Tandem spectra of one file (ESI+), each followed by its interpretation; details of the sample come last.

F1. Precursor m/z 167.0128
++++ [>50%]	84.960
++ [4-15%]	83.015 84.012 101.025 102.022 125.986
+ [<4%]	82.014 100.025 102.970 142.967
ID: Reads as calcium adduct ion (CaC5H7N2O2+). (p = 0.61). RT 2.3 min.

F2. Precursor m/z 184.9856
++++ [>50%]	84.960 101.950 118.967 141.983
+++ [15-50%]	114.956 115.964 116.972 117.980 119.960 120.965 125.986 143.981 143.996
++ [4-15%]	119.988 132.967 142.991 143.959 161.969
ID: Reads as inorganic or metal-containing ion. (p = 0.80). RT 2.2 min.

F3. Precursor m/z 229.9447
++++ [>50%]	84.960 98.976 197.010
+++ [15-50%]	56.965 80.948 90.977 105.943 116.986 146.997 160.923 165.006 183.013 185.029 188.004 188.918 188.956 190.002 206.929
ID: No formula scored well. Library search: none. RT 2.3 min.

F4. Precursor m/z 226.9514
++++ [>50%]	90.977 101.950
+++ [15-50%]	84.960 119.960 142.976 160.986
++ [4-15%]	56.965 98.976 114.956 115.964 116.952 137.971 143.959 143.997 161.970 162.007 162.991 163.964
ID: Reads as inorganic or metal-containing ion. (p = 0.65). RT 2.2 min.

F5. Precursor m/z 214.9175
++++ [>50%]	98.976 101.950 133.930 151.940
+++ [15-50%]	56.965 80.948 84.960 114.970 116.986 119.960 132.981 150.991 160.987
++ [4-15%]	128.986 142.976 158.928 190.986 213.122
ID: Reads as inorganic or metal-containing ion. (p = 0.65). RT 2.2 min.

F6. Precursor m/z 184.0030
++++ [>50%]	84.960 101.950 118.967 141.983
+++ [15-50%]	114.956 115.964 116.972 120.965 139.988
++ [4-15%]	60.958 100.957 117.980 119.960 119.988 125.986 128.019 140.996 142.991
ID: Reads as inorganic or metal-containing ion. (p = 0.80). RT 2.1 min.

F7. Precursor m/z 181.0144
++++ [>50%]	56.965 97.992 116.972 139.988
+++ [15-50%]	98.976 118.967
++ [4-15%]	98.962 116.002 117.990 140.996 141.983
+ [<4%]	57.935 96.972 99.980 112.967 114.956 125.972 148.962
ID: Reads as inorganic or metal-containing ion. (p = 0.80). RT 2.2 min.

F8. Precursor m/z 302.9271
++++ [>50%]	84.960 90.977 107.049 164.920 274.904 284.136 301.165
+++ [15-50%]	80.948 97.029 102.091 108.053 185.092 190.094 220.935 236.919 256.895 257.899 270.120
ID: By mass alone: 102.091 C5H12NO+, 97.029 C5H5O2+. No formula scored well. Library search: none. RT 2.2 min.

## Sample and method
Organism: Nelumbo nucifera
Instrument: Q Exactive
Study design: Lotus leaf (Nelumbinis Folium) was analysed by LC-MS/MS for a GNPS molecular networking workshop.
Material: leaf
Method: Q Exactive
Project: Workshop molecular network
MassIVE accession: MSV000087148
